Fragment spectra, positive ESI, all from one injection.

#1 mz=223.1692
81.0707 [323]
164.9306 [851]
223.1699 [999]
Composition C14H23O2+; not identified further. This scan alone may not settle the call. The spectrum may be mixed. RT 33 s. CE 25.

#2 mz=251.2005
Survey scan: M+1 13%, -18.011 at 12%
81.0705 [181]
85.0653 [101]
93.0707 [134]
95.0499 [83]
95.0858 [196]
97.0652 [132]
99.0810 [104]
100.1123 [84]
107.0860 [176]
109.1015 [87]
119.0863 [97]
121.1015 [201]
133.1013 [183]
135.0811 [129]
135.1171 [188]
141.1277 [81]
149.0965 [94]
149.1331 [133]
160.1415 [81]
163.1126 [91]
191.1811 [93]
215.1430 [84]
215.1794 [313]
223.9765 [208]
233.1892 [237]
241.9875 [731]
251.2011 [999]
Composition C16H27O2+; not identified further. RT 34 s. CE 25.
Annotated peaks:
- 81.0705: C6H9+
- 85.0653: C5H9O+
- 93.0707: C7H9+
- 95.0499: C6H7O+
- 95.0858: C7H11+
- 97.0652: C6H9O+
- 99.0810: C6H11O+
- 107.0860: C8H11+
- 109.1015: C8H13+
- 119.0863: C9H11+
- 121.1015: C9H13+
- 133.1013: C10H13+
- 135.0811: C9H11O+
- 135.1171: C10H15+
- 141.1277: C9H17O+
- 149.0965: C10H13O+
- 149.1331: C11H17+
- 163.1126: C11H15O+ (loss of C5H12O)
- 191.1811: C14H23+ (loss of C2H4O2)
- 251.2011: precursor

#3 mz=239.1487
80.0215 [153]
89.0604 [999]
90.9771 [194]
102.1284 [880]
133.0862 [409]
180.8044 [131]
[M+H]+ of C10H22O6, probably pentaethylene glycol, OCCOCCOCCOCCOCCO. The spectrum may be mixed. RT 35 s. CE 25.
Chance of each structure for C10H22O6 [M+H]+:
- 0.72 pentaethylene glycol, OCCOCCOCCOCCOCCO
- 0.28 something else
Annotated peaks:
- 89.0604: C4H9O2+
- 133.0862: C6H13O3+

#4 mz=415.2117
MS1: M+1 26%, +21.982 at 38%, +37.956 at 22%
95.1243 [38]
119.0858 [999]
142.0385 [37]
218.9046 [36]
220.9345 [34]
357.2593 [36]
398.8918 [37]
Tentative composition C24H31O6+. RT 36 s. CE 25.
Chance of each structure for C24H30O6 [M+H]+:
- 0.23 Dimethyldibenzylidene sorbitol, Cc1ccc(C2OC3COC(c4ccc(C)c(C)c4)OC3C(C(O)CO)O2)cc1C
- 0.07 CCc1ccc(C2OC3COC(c4ccc(CC)cc4)OC3C(C(O)CO)O2)cc1
- 0.70 something else
Annotated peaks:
- 119.0858: C9H11+

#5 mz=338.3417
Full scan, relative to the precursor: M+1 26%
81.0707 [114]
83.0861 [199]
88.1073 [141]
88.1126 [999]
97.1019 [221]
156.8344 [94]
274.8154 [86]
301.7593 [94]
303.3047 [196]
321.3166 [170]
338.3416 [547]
Likely the lipid FA 22:1 amide (C22H43NO, [M+H]+). RT 36 s. CE 25.
Annotated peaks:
- 81.0707: C6H9+
- 83.0861: C6H11+
- 88.1126: C5H14N+
- 97.1019: C7H13+
- 321.3166: C22H41O+ (loss of NH3)
- 338.3416: precursor

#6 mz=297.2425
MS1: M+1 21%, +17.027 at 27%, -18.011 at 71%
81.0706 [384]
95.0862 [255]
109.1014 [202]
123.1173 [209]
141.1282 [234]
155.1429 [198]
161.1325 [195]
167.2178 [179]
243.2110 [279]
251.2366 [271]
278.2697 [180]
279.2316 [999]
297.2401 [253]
Ion C18H33O3+, likely [M+H]+ of C18H32O3; structure open. Class: Fatty Acyls. RT 36 s. CE 25.
Annotated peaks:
- 81.0706: C6H9+
- 95.0862: C7H11+
- 109.1014: C8H13+
- 123.1173: C9H15+
- 141.1282: C9H17O+
- 155.1429: C10H19O+
- 161.1325: C12H17+
- 243.2110: C18H27+ (loss of 3 H2O)

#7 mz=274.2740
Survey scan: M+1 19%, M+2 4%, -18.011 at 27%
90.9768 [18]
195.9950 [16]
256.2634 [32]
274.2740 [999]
Tentative composition C16H36NO2+. This scan alone may not settle the call. RT 36 s. CE 25.

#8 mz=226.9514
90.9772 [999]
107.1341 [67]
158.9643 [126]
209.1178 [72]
Reads as salt cluster ion (C3HO4F3Na3+). RT 36 s. CE 25.

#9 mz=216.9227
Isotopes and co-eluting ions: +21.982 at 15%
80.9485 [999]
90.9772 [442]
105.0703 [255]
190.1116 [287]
Likely inorganic or metal-containing ion. RT 36 s. CE 25.

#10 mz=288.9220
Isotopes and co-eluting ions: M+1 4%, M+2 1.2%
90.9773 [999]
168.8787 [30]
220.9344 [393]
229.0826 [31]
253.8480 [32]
Likely inorganic or metal-containing ion. RT 37 s. CE 25.

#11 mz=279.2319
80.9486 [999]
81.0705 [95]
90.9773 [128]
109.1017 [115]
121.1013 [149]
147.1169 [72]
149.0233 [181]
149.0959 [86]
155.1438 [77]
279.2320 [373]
Composition C18H31O2+; not identified further. Some main peaks are unassigned, so the spectrum may be mixed. The spectrum may be mixed. RT 37 s. CE 25.

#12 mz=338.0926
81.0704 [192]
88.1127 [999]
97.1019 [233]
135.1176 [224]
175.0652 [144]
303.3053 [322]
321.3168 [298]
Low-mass fragments fit 135.1176 C10H15+, 97.1019 C7H13+, 88.1127 C5H14N+, 81.0704 C6H9+. No confident formula. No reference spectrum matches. The spectrum may be mixed. RT 37 s. CE 25.

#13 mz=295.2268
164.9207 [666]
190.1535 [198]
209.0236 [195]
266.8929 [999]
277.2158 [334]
Tentative composition C18H31O3+. This scan alone may not settle the call. Some main peaks are unassigned, so the spectrum may be mixed. The spectrum may be mixed. RT 39 s. CE 25.

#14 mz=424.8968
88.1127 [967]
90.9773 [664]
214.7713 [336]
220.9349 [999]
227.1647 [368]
Likely inorganic or metal-containing ion. This scan alone may not settle the call. The spectrum may be mixed. RT 39 s. CE 25.

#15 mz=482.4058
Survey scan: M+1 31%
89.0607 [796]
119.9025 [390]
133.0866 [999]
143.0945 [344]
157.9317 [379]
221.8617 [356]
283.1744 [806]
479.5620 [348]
Composition C25H56NO7+; not identified further. This scan alone may not settle the call. RT 39 s. CE 25.

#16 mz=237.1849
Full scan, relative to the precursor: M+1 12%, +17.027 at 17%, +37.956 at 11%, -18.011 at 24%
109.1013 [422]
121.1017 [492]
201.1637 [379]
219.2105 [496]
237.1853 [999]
Composition C15H25O2+; not identified further. RT 39 s. CE 25.
Annotated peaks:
- 109.1013: C8H13+
- 121.1017: C9H13+
- 237.1853: precursor

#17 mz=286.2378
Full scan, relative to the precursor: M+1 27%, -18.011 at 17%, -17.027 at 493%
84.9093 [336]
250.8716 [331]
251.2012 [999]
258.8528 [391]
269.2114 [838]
Composition C16H32NO3+; not identified further. RT 41 s. CE 25.

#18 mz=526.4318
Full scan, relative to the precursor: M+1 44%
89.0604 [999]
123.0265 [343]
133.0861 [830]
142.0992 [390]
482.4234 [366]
Tentative composition C27H60NO8+. RT 41 s. CE 25.
Chance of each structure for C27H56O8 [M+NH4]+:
- 0.12 CCCCCCCCCCCCCOCCOCCOCCOCCOCCOCCOCCO
- 0.88 something else

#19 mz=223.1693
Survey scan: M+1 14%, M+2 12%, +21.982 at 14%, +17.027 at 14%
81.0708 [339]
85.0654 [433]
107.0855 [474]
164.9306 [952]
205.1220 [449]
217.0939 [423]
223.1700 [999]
Ion C14H23O2+, likely [M+H]+ of C14H22O2; structure open. RT 41 s. CE 25.

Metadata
Source: Homo sapiens
Instrument: Thermo Q Exactive Orbitrap
Medium: DMEM with 10% fetal bovine serum
Strain: RCC4
Method: positive ion mode
Extract: methanol-chloroform lipid extraction
Material: renal cancer cells
Genotype: STBD1 knockdown (shSTBD1)
Title: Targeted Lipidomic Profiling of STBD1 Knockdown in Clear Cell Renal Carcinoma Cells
